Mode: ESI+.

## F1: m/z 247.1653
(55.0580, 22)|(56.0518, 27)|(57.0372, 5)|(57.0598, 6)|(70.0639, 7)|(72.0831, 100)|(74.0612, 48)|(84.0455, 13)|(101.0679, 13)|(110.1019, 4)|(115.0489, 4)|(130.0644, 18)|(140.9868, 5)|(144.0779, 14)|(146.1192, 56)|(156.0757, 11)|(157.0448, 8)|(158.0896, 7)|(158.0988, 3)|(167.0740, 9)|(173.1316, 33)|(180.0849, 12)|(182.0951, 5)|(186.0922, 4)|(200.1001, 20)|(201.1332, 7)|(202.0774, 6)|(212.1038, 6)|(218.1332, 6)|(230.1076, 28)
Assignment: Tentative composition C11H23N2O4+. A better scan would help confirm this. Some main peaks are unassigned, so the spectrum may be mixed. RT = 6.4 min

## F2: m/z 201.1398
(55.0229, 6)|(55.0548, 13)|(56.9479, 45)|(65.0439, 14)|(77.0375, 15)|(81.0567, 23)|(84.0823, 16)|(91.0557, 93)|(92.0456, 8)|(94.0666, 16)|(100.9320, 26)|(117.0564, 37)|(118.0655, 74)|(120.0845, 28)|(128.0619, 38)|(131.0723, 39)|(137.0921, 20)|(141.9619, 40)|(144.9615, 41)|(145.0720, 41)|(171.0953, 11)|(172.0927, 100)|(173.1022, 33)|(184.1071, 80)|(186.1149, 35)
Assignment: By mass alone: 118.0655 C8H8N+, 94.0666 C6H8N+, 55.0548 C4H7+. RT = 6.4 min

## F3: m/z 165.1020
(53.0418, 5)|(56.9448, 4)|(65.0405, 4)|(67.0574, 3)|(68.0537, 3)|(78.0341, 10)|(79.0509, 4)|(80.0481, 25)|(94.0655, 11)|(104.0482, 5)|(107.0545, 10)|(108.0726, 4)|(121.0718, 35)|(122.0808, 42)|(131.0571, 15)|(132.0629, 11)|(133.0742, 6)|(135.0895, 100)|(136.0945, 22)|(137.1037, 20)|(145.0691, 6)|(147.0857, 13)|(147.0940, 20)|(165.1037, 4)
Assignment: Tentative composition C9H13N2O+. Possibly formed in the source. RT = 6.4 min

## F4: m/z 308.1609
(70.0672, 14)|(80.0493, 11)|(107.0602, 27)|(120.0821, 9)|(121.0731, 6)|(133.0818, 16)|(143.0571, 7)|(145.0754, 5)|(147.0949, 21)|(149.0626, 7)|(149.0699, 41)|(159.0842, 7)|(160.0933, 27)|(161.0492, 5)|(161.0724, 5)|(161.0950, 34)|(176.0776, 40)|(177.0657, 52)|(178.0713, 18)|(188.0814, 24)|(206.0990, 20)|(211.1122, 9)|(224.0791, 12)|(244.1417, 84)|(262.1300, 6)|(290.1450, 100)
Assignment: By mass alone: 120.0821 C8H10N+, 107.0602 C6H7N2+, 80.0493 C5H6N+. RT = 6.4 min

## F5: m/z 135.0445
(50.0196, 23)|(51.0266, 40)|(55.9401, 5)|(60.9884, 7)|(62.9839, 7)|(65.0394, 12) C5H5+ (C3H2O2 lost)|(69.0340, 8) C4H5O+ (C4H2O lost)|(77.0390, 100) C6H5+ (C2H2O2 lost)|(79.0549, 25) C6H7+ (C2O2 lost)|(91.0557, 24)
Assignment: Likely formula C8H6O2 ([M+H]+, ion C8H7O2+). (p = 0.79). RT = 6.4 min

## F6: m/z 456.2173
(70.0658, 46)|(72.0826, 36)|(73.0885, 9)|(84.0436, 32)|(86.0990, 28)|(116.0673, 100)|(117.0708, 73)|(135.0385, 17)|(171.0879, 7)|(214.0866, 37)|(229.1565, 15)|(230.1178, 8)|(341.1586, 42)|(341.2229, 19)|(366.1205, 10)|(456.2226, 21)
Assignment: Tentative composition C20H31N4O8+. The selected precursor is its M+1 isotope peak. (p = 0.88). RT = 6.4 min

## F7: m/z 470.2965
(69.0722, 3)|(70.0682, 7)|(83.0619, 7)|(84.0453, 18) C4H6NO+|(86.0976, 57) C5H12N+|(101.0725, 22)|(116.0707, 12) C5H10NO2+|(130.0519, 3)|(131.1190, 6) C6H15N2O+|(147.0773, 3)|(180.1139, 4)|(181.0940, 8) C4H13N4O4+|(183.1448, 3)|(199.1799, 57)|(209.0904, 9)|(211.1441, 10) C11H19N2O2+|(226.1188, 100) C10H16N3O3+|(227.1037, 89) C10H15N2O4+|(227.1764, 37) C12H23N2O2+|(242.1533, 16)|(244.1217, 8)|(244.1376, 9)|(260.1577, 7)|(324.2346, 4)|(340.1788, 3)|(355.2199, 22) C16H29N5O4+•|(355.2397, 47) C20H29N5O+•|(357.2141, 13) C16H29N4O5+|(470.3024, 28) precursor
Assignment: Likely formula C22H39N5O6 ([M+H]+, ion C22H40N5O6+). (p = 0.88). RT = 6.4 min

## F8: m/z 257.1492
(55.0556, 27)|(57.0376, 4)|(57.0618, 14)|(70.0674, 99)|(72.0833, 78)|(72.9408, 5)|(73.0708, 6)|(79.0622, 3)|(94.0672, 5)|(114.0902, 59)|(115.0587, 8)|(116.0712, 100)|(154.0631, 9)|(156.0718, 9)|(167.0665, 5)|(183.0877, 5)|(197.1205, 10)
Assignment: Tentative composition C12H21N2O4+. Another ion of the same compound would help confirm this. RT = 6.4 min

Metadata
Source given for the study: vinegar
MS platform: Agilent 5977B,  TripleTOF5600
Material: commercial vinegar
Study: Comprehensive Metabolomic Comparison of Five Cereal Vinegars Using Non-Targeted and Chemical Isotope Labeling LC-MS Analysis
Keywords: GC-MS, LC-MS
Accession: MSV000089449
